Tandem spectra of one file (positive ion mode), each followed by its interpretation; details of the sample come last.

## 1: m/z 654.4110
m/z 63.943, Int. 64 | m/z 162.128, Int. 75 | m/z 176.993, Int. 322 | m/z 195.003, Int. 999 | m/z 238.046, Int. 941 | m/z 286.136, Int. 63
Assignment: Tentative composition C33H62NNaO8P+. Estimated probability 0.60. Eluted at 477 s.
Assigned peaks: 162.128 = C11H16N+; 176.993 = C3H7NaO5P+; 195.003 = C3H9NaO6P+; 238.046 = C5H14NNaO6P+
Candidates for C33H62NO8P [M+Na]+, with the chance of each: CCCC=CCCCCCCCC(=O)NCCOP(=O)(O)OCC(O)COC(=O)CCCCCCCC=CCCCCC: 11%; CCCCC=CCCCCCCCC(=O)NCCOP(=O)(O)OCC(O)COC(=O)CCCCCCCC=CCCCC: 4%; CCCCCC=CCC=CCCCCCCCCCC(=O)NCCOP(=O)(O)OCC(O)COC(=O)CCCCCCC: 4%; CCCCCCC=CCC=CCCCCCCCCCC(=O)NCCOP(=O)(O)OCC(O)COC(=O)CCCCCC: 4%; CCCCCC=CCC=CCCCCCCCCCCCCCC(=O)NCCOP(=O)(O)OCC(O)COC(=O)CCC: 4%; not listed: 73%

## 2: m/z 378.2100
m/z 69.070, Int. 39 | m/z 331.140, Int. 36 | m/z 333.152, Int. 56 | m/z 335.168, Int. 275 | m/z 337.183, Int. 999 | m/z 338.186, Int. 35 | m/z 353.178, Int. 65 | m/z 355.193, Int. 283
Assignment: Tentative formulas, best first: C21H32NO3S+, score 0.31. Eluted at 506 s.

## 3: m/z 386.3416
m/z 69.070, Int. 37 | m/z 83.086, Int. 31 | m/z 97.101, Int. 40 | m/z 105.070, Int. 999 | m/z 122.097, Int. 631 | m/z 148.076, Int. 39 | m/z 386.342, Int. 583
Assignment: Tentatively the lipid FA 18:1 amide of phenethylamine (C26H43NO, [M+H]+). Estimated probability 0.54. Eluted at 530 s.
Assigned peaks: 97.101 = C7H13+; 105.070 = C8H9+; 122.097 = C8H12N+; 386.342 = precursor

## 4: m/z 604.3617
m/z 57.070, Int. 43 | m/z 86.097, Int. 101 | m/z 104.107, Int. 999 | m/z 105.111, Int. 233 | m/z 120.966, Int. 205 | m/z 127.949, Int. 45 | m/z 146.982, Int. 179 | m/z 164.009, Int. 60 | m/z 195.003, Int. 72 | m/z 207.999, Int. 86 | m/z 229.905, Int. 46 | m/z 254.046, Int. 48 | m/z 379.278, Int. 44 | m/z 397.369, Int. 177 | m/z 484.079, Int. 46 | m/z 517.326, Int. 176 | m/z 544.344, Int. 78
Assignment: Low-mass fragments fit 104.107 C5H14NO+, 86.097 C5H12N+. Eluted at 495 s.

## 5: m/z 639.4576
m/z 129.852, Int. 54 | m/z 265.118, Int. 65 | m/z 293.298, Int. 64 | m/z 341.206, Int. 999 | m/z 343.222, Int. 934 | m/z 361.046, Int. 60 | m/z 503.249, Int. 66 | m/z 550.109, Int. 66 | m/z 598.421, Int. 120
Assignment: Tentative formulas, best first: C35H63N2O8+, score 0.41. Eluted at 508 s.

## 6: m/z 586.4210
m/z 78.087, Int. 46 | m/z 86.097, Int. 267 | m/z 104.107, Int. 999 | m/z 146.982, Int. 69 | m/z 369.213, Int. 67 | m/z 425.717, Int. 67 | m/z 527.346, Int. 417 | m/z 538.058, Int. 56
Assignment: Probably LPC O-22:1, C30H62NO6P, as [M+Na]+. Estimated probability 0.87. Eluted at 475 s.
Assigned peaks: 86.097 = C5H12N+; 104.107 = C5H14NO+; 146.982 = C2H5NaO4P+; 527.346 = C27H53NaO6P+ (loss of C3H9N)

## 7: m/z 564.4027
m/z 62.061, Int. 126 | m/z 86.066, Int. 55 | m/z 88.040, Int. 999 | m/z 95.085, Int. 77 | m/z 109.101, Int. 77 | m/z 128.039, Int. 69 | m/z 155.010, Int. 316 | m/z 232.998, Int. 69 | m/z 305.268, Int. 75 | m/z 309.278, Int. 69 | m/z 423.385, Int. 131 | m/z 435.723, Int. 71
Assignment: Tentative composition C29H59NO7P+. Class: Glycerophospholipids. Estimated probability 0.76. Eluted at 492 s.
Assigned peaks: 62.061 = C2H8NO+; 88.040 = C3H6NO2+; 95.085 = C7H11+; 109.101 = C8H13+; 155.010 = C3H8O5P+; 305.268 = C17H37O4+; 309.278 = C20H37O2+; 423.385 = C27H51O3+ (loss of C2H8NO4P)

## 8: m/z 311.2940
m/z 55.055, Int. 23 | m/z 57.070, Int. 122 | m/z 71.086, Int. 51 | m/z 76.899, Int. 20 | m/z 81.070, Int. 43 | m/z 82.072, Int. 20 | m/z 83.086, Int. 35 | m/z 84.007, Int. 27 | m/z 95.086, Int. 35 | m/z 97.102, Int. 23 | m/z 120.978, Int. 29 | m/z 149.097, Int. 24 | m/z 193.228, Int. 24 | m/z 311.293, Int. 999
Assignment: C20H39O2+; most likely C20H38O2 as [M+H]+. No structure assigned. Estimated probability 0.86. Eluted at 480 s.
Assigned peaks: 55.055 = C4H7+; 57.070 = C4H9+; 71.086 = C5H11+; 81.070 = C6H9+; 83.086 = C6H11+; 95.086 = C7H11+; 97.102 = C7H13+; 311.293 = precursor
Candidates, with the chance of each: oleyl acetate, CCCCCCCCC=CCCCCCCCCOC(C)=O as [M+H]+: 22%; Vaccenyl acetate, CCCCCCC=CCCCCCCCCCCOC(C)=O as [M+H]+: 7%; Glycol stearate, CCCCCCCCCCCCCCCCCC(=O)OCCO as [M+H-H2O]+: 4%; not listed: 67%

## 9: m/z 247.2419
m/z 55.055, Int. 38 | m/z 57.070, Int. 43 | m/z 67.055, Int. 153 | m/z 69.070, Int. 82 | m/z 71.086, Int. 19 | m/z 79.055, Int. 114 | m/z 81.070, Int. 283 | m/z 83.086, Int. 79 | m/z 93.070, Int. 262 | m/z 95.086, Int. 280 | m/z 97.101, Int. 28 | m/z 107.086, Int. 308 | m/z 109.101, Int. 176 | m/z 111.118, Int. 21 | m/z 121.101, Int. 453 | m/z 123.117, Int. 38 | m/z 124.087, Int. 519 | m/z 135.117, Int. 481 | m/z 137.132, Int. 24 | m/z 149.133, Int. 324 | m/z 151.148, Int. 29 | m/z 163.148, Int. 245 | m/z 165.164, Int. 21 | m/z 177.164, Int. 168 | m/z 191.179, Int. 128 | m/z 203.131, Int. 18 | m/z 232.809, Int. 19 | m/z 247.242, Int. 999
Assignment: Ion formula C18H31+; adduct and structure open. Estimated probability 1.00. Eluted at 502 s.
Assigned peaks: 55.055 = C4H7+ (loss of C14H24); 57.070 = C4H9+ (loss of C14H22); 67.055 = C5H7+ (loss of C13H24); 69.070 = C5H9+ (loss of C13H22); 79.055 = C6H7+ (loss of C12H24); 81.070 = C6H9+ (loss of C12H22); 83.086 = C6H11+ (loss of C12H20); 93.070 = C7H9+ (loss of C11H22); 95.086 = C7H11+ (loss of C11H20); 97.101 = C7H13+ (loss of C11H18); 107.086 = C8H11+ (loss of C10H20); 109.101 = C8H13+ (loss of C10H18); 121.101 = C9H13+ (loss of C9H18); 123.117 = C9H15+ (loss of C9H16); 135.117 = C10H15+ (loss of C8H16); 137.132 = C10H17+ (loss of C8H14); 149.133 = C11H17+ (loss of C7H14); 151.148 = C11H19+ (loss of C7H12); 163.148 = C12H19+ (loss of C6H12); 177.164 = C13H21+ (loss of C5H10); 191.179 = C14H23+ (loss of C4H8); 247.242 = precursor

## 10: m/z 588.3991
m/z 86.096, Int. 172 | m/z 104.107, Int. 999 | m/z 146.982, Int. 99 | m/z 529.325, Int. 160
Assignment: Tentatively the lipid LPC 21:0 (C29H60NO7P, [M+Na]+). Estimated probability 0.68. Eluted at 473 s.
Assigned peaks: 86.096 = C5H12N+; 104.107 = C5H14NO+; 146.982 = C2H5NaO4P+; 529.325 = C26H51NaO7P+ (loss of C3H9N)

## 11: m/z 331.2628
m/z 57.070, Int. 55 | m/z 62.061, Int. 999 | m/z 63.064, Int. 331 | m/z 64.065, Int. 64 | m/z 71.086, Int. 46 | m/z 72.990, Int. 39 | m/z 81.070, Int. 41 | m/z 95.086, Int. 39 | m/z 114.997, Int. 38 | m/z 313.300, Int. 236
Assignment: Tentative composition C22H35O2+. This ion alone may not settle the call. Much of the strong signal is not assigned to this ion. Eluted at 479 s.

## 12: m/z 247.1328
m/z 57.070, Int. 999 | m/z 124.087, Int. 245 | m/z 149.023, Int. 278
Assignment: Tentative composition C15H19O3+. Estimated probability 0.74. Eluted at 515 s.
Assigned peaks: 57.070 = C4H9+ (loss of C11H10O3); 149.023 = C8H5O3+ (loss of C7H14)

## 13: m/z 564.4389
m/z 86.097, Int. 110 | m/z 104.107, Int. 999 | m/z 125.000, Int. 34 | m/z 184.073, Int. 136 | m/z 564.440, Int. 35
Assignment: C30H63NO6P+; most likely C30H62NO6P as [M+H]+. No structure assigned. Class: Glycerophospholipids. Estimated probability 0.94. Eluted at 471 s.
Assigned peaks: 86.097 = C5H12N+; 104.107 = C5H14NO+; 184.073 = C5H15NO4P+; 564.440 = precursor

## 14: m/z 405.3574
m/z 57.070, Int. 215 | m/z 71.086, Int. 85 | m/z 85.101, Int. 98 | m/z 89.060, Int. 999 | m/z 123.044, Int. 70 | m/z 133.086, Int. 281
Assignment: [M+H]+ of C23H48O5; a weak lead is 2-[2-[2-(2-pentadecoxyethoxy)ethoxy]ethoxy]ethanol, CCCCCCCCCCCCCCCOCCOCCOCCOCCO or something close to it. Class: Organooxygen compounds. Estimated probability 0.68. Eluted at 498 s.
Assigned peaks: 57.070 = C4H9+; 71.086 = C5H11+; 85.101 = C6H13+
Candidates for C23H48O5 [M+H]+, with the chance of each: 2-[2-[2-(2-pentadecoxyethoxy)ethoxy]ethoxy]ethanol, CCCCCCCCCCCCCCCOCCOCCOCCOCCO: 68%; not listed: 32%

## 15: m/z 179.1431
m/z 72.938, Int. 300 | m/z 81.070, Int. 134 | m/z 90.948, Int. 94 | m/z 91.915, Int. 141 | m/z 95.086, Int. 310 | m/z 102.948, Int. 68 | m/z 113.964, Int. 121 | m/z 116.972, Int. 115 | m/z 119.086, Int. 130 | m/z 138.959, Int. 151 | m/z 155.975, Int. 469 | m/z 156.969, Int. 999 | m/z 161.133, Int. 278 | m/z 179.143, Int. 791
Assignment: C12H19O+; most likely C12H18O as [M+H]+. No structure assigned. Eluted at 509 s.

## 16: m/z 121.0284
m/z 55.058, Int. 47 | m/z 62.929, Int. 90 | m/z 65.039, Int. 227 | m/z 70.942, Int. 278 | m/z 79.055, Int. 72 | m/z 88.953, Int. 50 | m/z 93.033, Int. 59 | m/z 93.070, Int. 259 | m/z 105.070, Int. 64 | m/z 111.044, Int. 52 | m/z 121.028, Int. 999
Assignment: Ion formula C7H5O2+; adduct and structure open. Eluted at 519 s.

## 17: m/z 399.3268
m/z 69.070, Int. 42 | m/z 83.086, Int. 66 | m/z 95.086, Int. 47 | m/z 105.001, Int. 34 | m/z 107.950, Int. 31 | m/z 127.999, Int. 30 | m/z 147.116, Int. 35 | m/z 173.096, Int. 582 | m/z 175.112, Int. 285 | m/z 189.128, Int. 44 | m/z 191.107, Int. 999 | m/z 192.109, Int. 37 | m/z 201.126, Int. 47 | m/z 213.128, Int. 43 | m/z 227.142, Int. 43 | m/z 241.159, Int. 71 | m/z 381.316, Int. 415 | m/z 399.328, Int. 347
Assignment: C27H43O2+; most likely C27H42O2 as [M+H]+. No structure assigned. Class: Steroids and steroid derivatives. Estimated probability 0.90. Eluted at 496 s.
Assigned peaks: 69.070 = C5H9+; 83.086 = C6H11+; 95.086 = C7H11+; 173.096 = C12H13O+; 175.112 = C12H15O+; 189.128 = C13H17O+; 191.107 = C12H15O2+; 213.128 = C15H17O+ (loss of C12H26O); 241.159 = C17H21O+ (loss of C10H22O); 381.316 = C27H41O+ (loss of H2O); 399.328 = precursor
Candidates for C27H42O2 [M+H]+, with the chance of each: CC(C)CCCC(C)C1CCC2C3=C(CCC21C)C1(C)CCC(O)CC1=CC3=O: 44%; CC1=C(C=CC2=CCCC3(C)C2CCC3C(C)CCCC(C)C)CC(O)CC1=O: 6%; not listed: 50%

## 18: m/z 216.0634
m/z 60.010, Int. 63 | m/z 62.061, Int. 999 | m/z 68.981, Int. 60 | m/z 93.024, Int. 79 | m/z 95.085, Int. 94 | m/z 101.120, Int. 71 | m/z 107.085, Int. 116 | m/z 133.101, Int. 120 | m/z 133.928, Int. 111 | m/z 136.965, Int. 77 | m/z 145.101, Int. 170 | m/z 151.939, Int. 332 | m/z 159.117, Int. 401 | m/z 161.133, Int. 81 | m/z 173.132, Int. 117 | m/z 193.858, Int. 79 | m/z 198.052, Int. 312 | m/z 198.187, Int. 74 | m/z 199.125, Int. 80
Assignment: Mass differences fit H2O to 198.052. Low-mass fragments fit 107.085 C8H11+, 62.061 C2H8NO+. Eluted at 476 s.

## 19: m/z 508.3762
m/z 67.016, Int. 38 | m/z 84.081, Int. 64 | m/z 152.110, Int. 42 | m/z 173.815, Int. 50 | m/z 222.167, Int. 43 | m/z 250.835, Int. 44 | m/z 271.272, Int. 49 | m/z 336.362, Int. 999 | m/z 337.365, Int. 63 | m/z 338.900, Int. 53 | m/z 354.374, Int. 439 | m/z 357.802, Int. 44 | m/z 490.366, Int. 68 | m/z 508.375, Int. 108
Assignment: Tentative composition C26H55NO6P+. Estimated probability 0.54. Eluted at 479 s.
Assigned peaks: 84.081 = C5H10N+; 336.362 = C23H46N+ (loss of C3H9O6P); 354.374 = C23H48NO+ (loss of C3H7O5P); 490.366 = C26H53NO5P+ (loss of H2O); 508.375 = precursor

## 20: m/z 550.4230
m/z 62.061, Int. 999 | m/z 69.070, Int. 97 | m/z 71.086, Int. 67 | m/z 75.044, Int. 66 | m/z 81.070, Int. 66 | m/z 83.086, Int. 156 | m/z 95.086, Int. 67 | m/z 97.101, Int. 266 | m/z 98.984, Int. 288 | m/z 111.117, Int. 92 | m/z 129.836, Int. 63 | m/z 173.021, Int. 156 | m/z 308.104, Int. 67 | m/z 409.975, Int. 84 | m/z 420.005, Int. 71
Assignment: Tentatively the lipid LPE O-24:1 (C29H60NO6P, [M+H]+). Estimated probability 0.66. Eluted at 505 s.
Assigned peaks: 62.061 = C2H8NO+; 69.070 = C5H9+; 71.086 = C5H11+; 75.044 = C3H7O2+; 81.070 = C6H9+; 83.086 = C6H11+; 95.086 = C7H11+; 97.101 = C7H13+; 98.984 = H4O4P+; 111.117 = C8H15+; 173.021 = C3H10O6P+

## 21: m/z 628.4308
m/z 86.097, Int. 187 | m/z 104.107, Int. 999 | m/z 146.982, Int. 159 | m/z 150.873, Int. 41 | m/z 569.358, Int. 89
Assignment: Probably LPC 24:1, C32H64NO7P, as [M+Na]+. Estimated probability 0.88. Eluted at 501 s.
Assigned peaks: 86.097 = C5H12N+; 104.107 = C5H14NO+; 146.982 = C2H5NaO4P+; 569.358 = C29H55NaO7P+ (loss of C3H9N)

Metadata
Species: Mus musculus
Mass spectrometer: Q Exactive
Latitude and longitude as deposited: 40.10 N, 107.25 W
Treatment: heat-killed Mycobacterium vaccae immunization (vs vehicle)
Material: feces
Setting: normal light:dark cycle
Method: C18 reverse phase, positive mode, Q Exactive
Strain: C57BL/6N
Time: day -1
Social defeat: SD
Dataset: ONR Primary - Stool
